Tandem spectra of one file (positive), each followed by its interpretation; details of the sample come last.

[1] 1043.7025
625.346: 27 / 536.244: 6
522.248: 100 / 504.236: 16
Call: Composition C52H105N2O14P2+; not identified further. This scan alone may not settle the call. Some main peaks are unassigned, so the spectrum may be mixed. Retention 466 s.

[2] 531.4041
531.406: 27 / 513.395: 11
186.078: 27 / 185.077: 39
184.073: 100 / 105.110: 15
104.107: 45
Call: Mass differences fit H2O to 513.395. Small ions: 104.107 C5H14NO+. No formula scored well. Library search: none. Retention 467 s.

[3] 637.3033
637.306: 14 precursor / 581.243: 100 C29H43O8P2+
525.180: 35 C25H35O8P2+ / 469.117: 4
393.087: 16 C15H23O8P2+ / 337.024: 6 C11H15O8P2+
Call: Ion formula probably C33H51O8P2+. This ion alone may not settle the call. Retention 477 s.

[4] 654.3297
637.309: 29 / 581.243: 100 C29H43O8P2+
525.169: 27 / 509.122: 9
469.091: 9 / 442.737: 6
328.719: 6 / 178.917: 6
156.200: 6 / 105.976: 7
Call: Ion C33H54NO8P2+, likely [M+NH4]+ of C33H50O8P2; structure open. This scan alone may not settle the call. Retention 477 s.
Possible structures for C33H50O8P2 [M+NH4]+ (probability): CC(C)(C)c1ccc(OP2(=O)OCC3(CO2)COP(=O)(Oc2ccc(C(C)(C)C)cc2C(C)(C)C)OC3)c(C(C)(C)C)c1, p=28%; other, p=72%

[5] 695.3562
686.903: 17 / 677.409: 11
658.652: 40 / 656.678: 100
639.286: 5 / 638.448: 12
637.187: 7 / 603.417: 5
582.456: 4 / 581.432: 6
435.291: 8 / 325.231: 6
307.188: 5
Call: Ion formula probably C35H57N2O8P2+. This ion alone may not settle the call. Some main peaks are unassigned, so the spectrum may be mixed. Retention 477 s.

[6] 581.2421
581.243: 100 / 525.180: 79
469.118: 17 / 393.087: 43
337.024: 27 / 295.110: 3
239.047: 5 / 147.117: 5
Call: Mass differences fit C4H8 to 525.180. Small ions: 147.117 C11H15+. No formula scored well. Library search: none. Retention 486 s.

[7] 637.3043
637.306: 15 precursor / 581.243: 100 C29H43O8P2+
525.180: 34 C25H35O8P2+ / 469.118: 4
393.087: 15 C15H23O8P2+ / 337.024: 6 C11H15O8P2+
Call: Ion formula probably C33H51O8P2+. This ion alone may not settle the call. Retention 487 s.

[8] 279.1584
261.222: 6 / 195.137: 3
173.133: 3 / 151.148: 3
149.023: 100 C8H5O3+ / 137.132: 8 C10H17+
135.118: 3 / 123.117: 10 C9H15+
121.101: 4 / 109.101: 10 C8H13+
95.085: 18 C7H11+
Call: Ion C16H23O4+, likely [M+H]+ of C16H22O4; structure open. Class: Benzene and substituted derivatives. Retention 490 s.
Possible structures for C16H22O4 [M+H]+ (probability): Dibutyl phthalate, CCCCOC(=O)c1ccccc1C(=O)OCCCC, p=30%; Diisobutyl phthalate, CC(C)COC(=O)c1ccccc1C(=O)OCC(C)C, p=7%; MEHP, CCCCC(CC)COC(=O)c1ccccc1C(=O)O, p=5%; other, p=58%

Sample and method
Organism or sample type: Homo sapiens
Mass spectrometer: LTQ Velos ETD
Sample metadata: material: blood plasma; clinical group: undiagnosed disease network participant (proband or relative); method: LC-MS/MS lipidomics positive mode
Project: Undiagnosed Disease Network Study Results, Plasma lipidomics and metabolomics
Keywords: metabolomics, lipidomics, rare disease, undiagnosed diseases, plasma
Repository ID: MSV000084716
